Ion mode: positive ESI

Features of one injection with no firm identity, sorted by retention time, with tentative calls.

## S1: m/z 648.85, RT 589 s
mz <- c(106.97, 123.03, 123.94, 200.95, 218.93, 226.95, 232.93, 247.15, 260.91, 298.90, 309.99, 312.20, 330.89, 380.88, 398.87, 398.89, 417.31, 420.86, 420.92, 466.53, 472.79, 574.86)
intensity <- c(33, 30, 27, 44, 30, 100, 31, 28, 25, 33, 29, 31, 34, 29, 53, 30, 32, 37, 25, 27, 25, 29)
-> Likely inorganic or metal-containing ion. Confidence 0.65.

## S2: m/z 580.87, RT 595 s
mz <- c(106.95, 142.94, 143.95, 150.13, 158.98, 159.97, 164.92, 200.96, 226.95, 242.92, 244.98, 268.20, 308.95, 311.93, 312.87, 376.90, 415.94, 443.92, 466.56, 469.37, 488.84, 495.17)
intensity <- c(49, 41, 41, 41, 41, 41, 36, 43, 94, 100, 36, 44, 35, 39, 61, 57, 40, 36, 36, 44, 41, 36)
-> Likely inorganic or metal-containing ion. Confidence 0.65.

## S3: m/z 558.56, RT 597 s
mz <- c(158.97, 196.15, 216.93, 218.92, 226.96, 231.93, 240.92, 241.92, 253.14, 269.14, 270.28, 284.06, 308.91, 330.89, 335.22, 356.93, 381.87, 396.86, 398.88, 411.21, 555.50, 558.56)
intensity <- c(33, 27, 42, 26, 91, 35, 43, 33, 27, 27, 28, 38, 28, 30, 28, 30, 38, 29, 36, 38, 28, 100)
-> Likely inorganic or metal-containing ion. Confidence 0.65.

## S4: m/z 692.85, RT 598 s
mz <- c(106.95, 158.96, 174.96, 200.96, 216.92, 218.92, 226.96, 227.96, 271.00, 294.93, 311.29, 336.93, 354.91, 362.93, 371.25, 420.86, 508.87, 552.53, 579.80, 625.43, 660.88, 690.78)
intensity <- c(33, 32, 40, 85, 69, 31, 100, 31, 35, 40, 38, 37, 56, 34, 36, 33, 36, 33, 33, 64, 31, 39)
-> Likely inorganic or metal-containing ion. Confidence 0.65.

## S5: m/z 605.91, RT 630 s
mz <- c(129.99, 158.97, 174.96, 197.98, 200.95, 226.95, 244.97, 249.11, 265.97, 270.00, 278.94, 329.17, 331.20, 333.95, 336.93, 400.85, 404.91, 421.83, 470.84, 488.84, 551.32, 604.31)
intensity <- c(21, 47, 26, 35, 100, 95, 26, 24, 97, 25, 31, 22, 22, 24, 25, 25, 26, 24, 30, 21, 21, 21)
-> Likely inorganic or metal-containing ion. Confidence 0.65.

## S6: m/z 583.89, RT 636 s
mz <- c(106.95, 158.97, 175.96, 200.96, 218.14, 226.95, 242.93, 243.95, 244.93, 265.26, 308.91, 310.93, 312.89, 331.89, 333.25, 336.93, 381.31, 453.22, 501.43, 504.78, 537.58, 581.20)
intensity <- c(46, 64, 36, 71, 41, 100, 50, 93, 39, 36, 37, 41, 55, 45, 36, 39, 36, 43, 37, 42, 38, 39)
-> Likely inorganic or metal-containing ion. Confidence 0.65.

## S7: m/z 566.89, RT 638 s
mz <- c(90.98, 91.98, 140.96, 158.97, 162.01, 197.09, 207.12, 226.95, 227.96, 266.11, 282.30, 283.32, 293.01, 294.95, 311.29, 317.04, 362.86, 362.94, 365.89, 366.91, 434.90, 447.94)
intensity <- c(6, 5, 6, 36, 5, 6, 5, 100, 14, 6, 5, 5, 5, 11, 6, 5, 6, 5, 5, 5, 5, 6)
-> Likely inorganic or metal-containing ion. Confidence 0.65.

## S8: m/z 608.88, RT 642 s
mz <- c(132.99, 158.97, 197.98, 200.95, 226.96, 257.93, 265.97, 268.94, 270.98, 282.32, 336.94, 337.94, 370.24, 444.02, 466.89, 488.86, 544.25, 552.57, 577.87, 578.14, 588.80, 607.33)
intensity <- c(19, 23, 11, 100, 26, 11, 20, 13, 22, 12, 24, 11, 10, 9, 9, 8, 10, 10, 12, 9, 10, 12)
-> Likely inorganic or metal-containing ion. Confidence 0.65.
